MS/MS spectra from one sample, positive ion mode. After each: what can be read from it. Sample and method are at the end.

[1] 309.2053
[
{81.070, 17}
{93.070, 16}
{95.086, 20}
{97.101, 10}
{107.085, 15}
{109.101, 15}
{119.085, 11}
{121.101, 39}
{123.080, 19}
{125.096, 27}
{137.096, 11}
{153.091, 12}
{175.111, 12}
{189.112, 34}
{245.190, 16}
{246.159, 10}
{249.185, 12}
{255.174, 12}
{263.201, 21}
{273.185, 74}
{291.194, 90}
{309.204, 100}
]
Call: Losses from the precursor: H2O to 291.194, 2 H2O to 273.185, CH2O2 to 263.201, CH2O2 + H2O to 245.190. Fragment formulas: 273.185 C18H25O2+, 189.112 C9H17O4+, 125.096 C8H13O+, 121.101 C9H13+. Ion formula C18H29O4+; adduct and structure open. tR 13.3 min.

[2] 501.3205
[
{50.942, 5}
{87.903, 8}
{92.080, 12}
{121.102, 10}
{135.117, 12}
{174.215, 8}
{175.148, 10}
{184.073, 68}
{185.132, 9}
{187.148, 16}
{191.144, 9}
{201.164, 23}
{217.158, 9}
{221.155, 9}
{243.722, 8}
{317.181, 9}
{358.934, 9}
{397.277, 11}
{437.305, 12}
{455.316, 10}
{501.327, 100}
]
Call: Losses from the precursor: CH2O2 to 455.316, CH2O2 + H2O to 437.305. Fragments with one fitting formula: 135.117 C10H15+. Formula: undetermined. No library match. tR 13.3 min.

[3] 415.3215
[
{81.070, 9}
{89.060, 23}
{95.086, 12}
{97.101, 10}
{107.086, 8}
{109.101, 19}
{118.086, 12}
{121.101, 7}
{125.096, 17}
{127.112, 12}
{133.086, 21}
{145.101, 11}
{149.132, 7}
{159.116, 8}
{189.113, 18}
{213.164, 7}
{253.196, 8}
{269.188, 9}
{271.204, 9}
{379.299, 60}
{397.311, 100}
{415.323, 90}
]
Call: Losses from the precursor: H2O to 397.311. Fragments with one fitting formula: 133.086 C6H13O3+, 125.096 C8H13O+, 109.101 C8H13+, 95.086 C7H11+, 89.060 C4H9O2+. Formula: undetermined. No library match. tR 13.3 min.

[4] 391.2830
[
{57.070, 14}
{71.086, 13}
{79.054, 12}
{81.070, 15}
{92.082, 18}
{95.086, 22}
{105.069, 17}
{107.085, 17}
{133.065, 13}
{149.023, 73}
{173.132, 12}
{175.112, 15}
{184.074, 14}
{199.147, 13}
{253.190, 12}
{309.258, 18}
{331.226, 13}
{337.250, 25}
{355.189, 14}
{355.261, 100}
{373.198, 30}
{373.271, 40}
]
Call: Losses from the precursor: 2 H2O to 355.261. Fragments: 309.258 C23H33+, 149.023 C8H5O3+, 107.085 C8H11+, 105.069 C8H9+, 95.086 C7H11+, 81.070 C6H9+. Best ion formula, uncertain: C24H39O4+. tR 13.3 min.

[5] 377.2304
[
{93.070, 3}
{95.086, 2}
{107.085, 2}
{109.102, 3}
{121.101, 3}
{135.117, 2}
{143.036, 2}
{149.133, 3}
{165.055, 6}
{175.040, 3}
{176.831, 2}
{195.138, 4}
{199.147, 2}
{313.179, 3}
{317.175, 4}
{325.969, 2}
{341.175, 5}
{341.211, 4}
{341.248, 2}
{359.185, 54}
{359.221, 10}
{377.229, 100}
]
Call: Best ion formula, uncertain: C20H34NaO5+. A better scan would help confirm this. tR 13.3 min.

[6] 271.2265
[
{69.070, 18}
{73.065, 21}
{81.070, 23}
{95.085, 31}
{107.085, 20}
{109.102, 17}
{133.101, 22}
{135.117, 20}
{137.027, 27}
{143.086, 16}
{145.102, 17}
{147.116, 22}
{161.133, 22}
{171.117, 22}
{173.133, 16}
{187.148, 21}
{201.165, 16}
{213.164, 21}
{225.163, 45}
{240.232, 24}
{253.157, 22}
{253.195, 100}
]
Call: Peaks explained: 95.085 C7H11+, 81.070 C6H9+. Best ion formula, uncertain: C16H31O3+. tR 13.4 min.

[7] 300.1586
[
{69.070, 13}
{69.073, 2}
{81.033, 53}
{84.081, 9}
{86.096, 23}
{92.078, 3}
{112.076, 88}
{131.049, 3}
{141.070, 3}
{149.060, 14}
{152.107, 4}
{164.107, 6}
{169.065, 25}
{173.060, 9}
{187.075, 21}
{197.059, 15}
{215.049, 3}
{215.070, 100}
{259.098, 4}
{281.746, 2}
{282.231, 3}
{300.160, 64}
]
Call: Peaks explained: 215.070 C13H11O3+, 112.076 C6H10NO+. [M+H]+ of C18H21NO3; best candidate, uncertain: O=C(C=CC=CC=Cc1ccc(O)c(O)c1)N1CCCCC1. tR 13.4 min.
Chance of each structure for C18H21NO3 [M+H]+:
  O=C(C=CC=CC=Cc1ccc(O)c(O)c1)N1CCCCC1 0.53
  none of these 0.47

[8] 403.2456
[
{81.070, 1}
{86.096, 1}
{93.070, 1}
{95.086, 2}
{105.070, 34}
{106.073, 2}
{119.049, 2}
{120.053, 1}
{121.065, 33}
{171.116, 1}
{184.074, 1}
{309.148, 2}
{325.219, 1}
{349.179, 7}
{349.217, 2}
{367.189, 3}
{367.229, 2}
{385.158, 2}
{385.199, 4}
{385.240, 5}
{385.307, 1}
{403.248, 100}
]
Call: Fragments with one fitting formula: 121.065 C8H9O+, 105.070 C8H9+, 95.086 C7H11+. Formula: undetermined. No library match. tR 13.4 min.

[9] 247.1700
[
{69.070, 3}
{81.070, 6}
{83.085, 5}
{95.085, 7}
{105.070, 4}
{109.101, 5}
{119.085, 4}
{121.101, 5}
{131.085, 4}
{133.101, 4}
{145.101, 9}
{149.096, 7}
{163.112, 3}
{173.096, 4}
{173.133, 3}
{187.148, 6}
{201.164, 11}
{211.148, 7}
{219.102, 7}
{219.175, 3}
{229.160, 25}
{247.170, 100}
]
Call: Losses from the precursor: H2O to 229.160, 2 H2O to 211.148, CH2O2 to 201.164, C2H4O2 to 187.148. Peaks explained: 211.148 C16H19+, 201.164 C15H21+, 149.096 C10H13O+, 145.101 C11H13+, 95.085 C7H11+, 81.070 C6H9+. Ion formula C16H23O2+; adduct and structure open. tR 13.4 min.

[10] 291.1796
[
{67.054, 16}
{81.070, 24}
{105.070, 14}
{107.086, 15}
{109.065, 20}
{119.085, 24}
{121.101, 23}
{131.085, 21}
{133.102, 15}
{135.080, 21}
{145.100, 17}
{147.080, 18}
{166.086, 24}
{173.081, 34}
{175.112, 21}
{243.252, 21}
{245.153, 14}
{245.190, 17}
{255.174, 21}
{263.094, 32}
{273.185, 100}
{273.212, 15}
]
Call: Fragments with one fitting formula: 173.081 C8H13O4+, 135.080 C9H11O+, 121.101 C9H13+, 109.065 C7H9O+, 81.070 C6H9+. Formula: undetermined. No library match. tR 13.5 min.

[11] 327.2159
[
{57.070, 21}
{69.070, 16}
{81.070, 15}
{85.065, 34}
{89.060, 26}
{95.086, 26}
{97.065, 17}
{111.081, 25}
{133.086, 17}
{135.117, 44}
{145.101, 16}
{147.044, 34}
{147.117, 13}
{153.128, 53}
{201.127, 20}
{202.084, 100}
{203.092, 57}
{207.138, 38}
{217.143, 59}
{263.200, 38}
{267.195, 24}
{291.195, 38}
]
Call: Losses from the precursor: 2 H2O to 291.195, C2H4O2 to 267.195, CH2O2 + H2O to 263.200. Peaks explained: 217.143 C11H21O4+, 203.092 C9H15O5+, 153.128 C10H17O+. Best ion formula, uncertain: C18H31O5+. tR 13.5 min.

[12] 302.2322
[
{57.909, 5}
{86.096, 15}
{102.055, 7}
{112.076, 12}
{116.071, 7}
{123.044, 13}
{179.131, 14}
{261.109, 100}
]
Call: Fragments with one fitting formula: 116.071 C5H10NO2+, 112.076 C6H10NO+, 102.055 C4H8NO2+, 86.096 C5H12N+. Formula: undetermined. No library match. tR 13.5 min.

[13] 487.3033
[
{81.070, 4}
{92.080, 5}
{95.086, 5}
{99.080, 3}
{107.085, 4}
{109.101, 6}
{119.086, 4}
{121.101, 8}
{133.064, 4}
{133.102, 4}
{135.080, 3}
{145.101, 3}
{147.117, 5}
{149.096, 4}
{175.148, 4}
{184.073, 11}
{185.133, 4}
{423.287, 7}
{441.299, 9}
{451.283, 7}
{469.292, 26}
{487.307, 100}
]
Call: Losses from the precursor: H2O to 469.292, 2 H2O to 451.283, CH2O2 + H2O to 423.287. Fragments with one fitting formula: 147.117 C11H15+, 121.101 C9H13+, 119.086 C9H11+, 109.101 C8H13+, 95.086 C7H11+. Formula: undetermined. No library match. tR 13.5 min.

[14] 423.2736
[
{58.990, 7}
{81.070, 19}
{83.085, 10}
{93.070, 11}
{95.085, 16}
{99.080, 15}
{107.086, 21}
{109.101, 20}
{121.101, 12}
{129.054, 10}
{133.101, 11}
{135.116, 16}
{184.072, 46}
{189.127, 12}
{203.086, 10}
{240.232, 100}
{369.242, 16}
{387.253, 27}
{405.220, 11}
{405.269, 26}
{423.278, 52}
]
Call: Losses from the precursor: 2 H2O to 387.253, 3 H2O to 369.242. Fragments with one fitting formula: 135.116 C10H15+, 109.101 C8H13+, 107.086 C8H11+, 95.085 C7H11+, 81.070 C6H9+. Formula: undetermined. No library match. tR 13.5 min.

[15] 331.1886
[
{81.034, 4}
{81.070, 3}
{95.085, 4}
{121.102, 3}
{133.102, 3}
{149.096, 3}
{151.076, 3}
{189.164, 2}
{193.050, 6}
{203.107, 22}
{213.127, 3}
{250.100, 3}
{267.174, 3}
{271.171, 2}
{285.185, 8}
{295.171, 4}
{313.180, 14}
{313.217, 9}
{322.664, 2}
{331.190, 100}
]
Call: Tentatively 15-Hydroxy-7-oxodehydroabietic acid, CC(C)(O)c1ccc2c(c1)C(=O)CC1C(C)(C(=O)O)CCCC21C or a related isomer (C20H26O4, [M+H]+). A better scan would help confirm this. tR 13.6 min.
Chance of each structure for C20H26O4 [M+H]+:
  15-Hydroxy-7-oxodehydroabietic acid, CC(C)(O)c1ccc2c(c1)C(=O)CC1C(C)(C(=O)O)CCCC21C 0.31
  C=C1C(=O)C23CCC4C(C)(C(=O)O)CCCC4(C)C2=CCC1(O)C3 0.03
  none of these 0.66

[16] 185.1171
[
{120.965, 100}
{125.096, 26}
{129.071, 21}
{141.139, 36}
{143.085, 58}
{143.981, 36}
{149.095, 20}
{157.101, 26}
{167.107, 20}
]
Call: Losses from the precursor: H2O to 167.107, C2H4O2 to 125.096. Peaks explained: 167.107 C10H15O2+, 125.096 C8H13O+. Best ion formula, uncertain: C10H17O3+. tR 13.6 min.

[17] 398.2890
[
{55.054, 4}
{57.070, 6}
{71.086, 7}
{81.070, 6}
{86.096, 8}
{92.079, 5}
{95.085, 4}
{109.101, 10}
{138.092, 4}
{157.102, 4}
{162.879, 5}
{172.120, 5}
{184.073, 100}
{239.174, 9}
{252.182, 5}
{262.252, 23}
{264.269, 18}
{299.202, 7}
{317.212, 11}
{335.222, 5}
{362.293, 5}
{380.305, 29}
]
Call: Fragments with one fitting formula: 109.101 C8H13+, 86.096 C5H12N+, 81.070 C6H9+, 71.086 C5H11+, 57.070 C4H9+. Formula: undetermined. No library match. tR 13.6 min.

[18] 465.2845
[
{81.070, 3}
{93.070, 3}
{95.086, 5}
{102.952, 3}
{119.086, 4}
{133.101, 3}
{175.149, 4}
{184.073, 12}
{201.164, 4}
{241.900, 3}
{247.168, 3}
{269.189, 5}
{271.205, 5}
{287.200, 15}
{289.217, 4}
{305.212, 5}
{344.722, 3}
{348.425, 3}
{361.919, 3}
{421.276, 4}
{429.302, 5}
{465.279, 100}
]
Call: Fragments with one fitting formula: 133.101 C10H13+, 95.086 C7H11+, 93.070 C7H9+, 81.070 C6H9+. Formula: undetermined. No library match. tR 13.6 min.

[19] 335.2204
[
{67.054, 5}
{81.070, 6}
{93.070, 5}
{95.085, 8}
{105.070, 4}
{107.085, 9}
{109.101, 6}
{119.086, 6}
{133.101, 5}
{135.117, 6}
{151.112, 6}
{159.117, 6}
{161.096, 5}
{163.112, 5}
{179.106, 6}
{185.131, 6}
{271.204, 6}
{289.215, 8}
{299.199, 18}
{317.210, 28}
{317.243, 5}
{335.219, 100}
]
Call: Losses from the precursor: H2O to 317.210, 2 H2O to 299.199, CH2O2 to 289.215, CH2O2 + H2O to 271.204. Fragments with one fitting formula: 159.117 C12H15+, 151.112 C10H15O+, 107.085 C8H11+, 95.085 C7H11+, 81.070 C6H9+. Formula: undetermined. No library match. tR 13.7 min.

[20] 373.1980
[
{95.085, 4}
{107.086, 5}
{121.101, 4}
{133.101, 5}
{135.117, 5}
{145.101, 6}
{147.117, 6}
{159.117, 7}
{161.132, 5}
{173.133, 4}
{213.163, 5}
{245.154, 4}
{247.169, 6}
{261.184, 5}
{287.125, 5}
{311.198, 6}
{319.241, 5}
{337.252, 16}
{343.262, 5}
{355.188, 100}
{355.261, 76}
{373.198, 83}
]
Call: Losses from the precursor: H2O to 355.188. Assigned ions: 355.188 C20H28NaO4+, 311.198 C19H28NaO2+, 159.117 C12H15+. Ion C20H30NaO5+, likely [M+Na]+ of C20H30O5; structure open. tR 13.7 min.

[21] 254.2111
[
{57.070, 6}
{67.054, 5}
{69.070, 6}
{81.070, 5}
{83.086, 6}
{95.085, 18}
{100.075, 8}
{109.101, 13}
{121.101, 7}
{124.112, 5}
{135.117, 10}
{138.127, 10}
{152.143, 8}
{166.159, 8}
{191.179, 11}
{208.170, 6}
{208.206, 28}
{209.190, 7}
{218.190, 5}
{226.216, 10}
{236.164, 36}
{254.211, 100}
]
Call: Losses from the precursor: CO to 226.216, CH3NO to 209.190, CH2O2 to 208.206, C2H6O to 208.170. Main product ions: 208.206 C14H26N+, 191.179 C14H23+, 109.101 C8H13+, 95.085 C7H11+. Ion formula C15H28NO2+; adduct and structure open. tR 13.7 min.

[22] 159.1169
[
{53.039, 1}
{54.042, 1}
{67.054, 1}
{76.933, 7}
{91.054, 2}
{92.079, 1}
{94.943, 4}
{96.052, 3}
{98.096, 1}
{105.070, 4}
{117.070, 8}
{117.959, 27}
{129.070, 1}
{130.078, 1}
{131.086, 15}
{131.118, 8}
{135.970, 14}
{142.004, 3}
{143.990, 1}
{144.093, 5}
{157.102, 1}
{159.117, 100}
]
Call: Losses from the precursor: C2H4 to 131.086, C3H6 to 117.070. Fragments: 131.086 C10H11+, 117.070 C9H9+. Ion formula C12H15+; adduct and structure open. tR 13.8 min.

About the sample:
Organism or sample type: Homo sapiens
Treatment: vegan diet
Material: stool
Method: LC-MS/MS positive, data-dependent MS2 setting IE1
Extract: wet
Study: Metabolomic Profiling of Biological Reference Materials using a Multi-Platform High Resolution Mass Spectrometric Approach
Keywords: Metabolomics, Biofluid
